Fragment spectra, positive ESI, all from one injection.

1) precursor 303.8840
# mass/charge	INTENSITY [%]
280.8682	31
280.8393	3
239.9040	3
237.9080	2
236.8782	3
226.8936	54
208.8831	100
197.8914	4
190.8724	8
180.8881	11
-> Reads as inorganic or metal-containing ion. Confidence 0.80. tR 2.5 min.

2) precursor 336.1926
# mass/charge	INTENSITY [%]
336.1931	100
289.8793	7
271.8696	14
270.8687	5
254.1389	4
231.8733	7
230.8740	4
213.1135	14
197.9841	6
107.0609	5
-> Fragments with one fitting formula: 107.0609 C6H7N2+. tR 1.1 min.

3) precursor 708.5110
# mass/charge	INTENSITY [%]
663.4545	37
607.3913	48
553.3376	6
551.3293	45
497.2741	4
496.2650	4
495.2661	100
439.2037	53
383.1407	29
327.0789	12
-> Tentative formulas, best first: C46H66N3O3+ (score 0.22, explains 78%). Precursor loses C2H7N to 663.4545. tR 12.1 min.

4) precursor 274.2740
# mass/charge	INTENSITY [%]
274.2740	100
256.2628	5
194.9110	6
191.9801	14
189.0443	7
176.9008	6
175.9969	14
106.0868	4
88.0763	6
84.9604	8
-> Tentative composition C16H36NO2+. tR 1.1 min.

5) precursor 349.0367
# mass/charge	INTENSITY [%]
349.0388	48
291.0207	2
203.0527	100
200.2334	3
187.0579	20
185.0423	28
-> Likely Sulfadimethoxine, COc1cc(NS(=O)(=O)c2ccc(N)cc2)nc(OC)n1 (C12H14N4O4S, [M+K]+). Likely class: Benzene and substituted derivatives. Another ion of the same compound would help confirm this. Confidence 0.71. tR 0.8 min.
Assigned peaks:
  203.0527: C10H9N3S+•
  349.0388: precursor

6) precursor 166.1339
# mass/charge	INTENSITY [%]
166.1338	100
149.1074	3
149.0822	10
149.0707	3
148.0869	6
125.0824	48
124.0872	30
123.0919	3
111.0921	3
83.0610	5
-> Likely formula C9H15N3 ([M+H]+, ion C9H16N3+). tR 0.3 min.

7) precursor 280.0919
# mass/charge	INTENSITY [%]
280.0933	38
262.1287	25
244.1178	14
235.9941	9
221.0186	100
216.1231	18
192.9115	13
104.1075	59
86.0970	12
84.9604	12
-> Likely Glycero-3-phosphocholine, C[N+](C)(C)CCOP(=O)([O-])OCC(O)CO (C8H20NO6P, [M+Na]+). Confidence 0.89. tR 1.1 min.
Chance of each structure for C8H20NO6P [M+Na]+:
  Glycero-3-phosphocholine, C[N+](C)(C)CCOP(=O)([O-])OCC(O)CO (89%)
  none of these (11%)
Assigned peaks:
  86.0970: C5H12N+ (loss of C3H8NaO6P)
  104.1075: C5H14NO+ choline
  221.0186: C5H11NaO6P+ (loss of C3H9N)
  280.0933: precursor

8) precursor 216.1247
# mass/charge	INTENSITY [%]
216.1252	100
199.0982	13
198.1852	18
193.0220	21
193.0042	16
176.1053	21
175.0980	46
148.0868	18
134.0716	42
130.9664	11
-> Tentative composition C11H14N5+. The call may need more than this one scan. Confidence 0.84. tR 1.0 min.
Assigned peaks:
  134.0716: C7H8N3+ (loss of C4H6N2)
  148.0868: C8H10N3+ (loss of C3H4N2)
  175.0980: C9H11N4+ (loss of C2H3N)
  199.0982: C11H11N4+ (loss of NH3)
  216.1252: precursor

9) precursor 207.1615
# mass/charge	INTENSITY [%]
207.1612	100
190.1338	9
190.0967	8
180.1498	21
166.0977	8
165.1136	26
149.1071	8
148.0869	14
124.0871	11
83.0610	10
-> Tentative composition C11H19N4+. Another ion of the same compound would help confirm this. Confidence 0.80. tR 0.3 min.
Assigned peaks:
  83.0610: C4H7N2+ (loss of C7H12N2)
  124.0871: C6H10N3+ (loss of C5H9N)
  148.0869: C8H10N3+ (loss of C3H9N)
  149.1071: C9H13N2+ (loss of C2H6N2)
  165.1136: C8H13N4+ (loss of C3H6)
  180.1498: C10H18N3+ (loss of HCN)
  190.1338: C11H16N3+ (loss of NH3)
  207.1612: precursor

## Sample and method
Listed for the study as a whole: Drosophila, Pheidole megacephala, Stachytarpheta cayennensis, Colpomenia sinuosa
Instrument: Q Exactive
Extract: methanol-water (4:1)
Method: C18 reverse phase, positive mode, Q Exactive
Latitude and longitude as deposited: 21.63 N, 158.05 W
Material: insect
Project: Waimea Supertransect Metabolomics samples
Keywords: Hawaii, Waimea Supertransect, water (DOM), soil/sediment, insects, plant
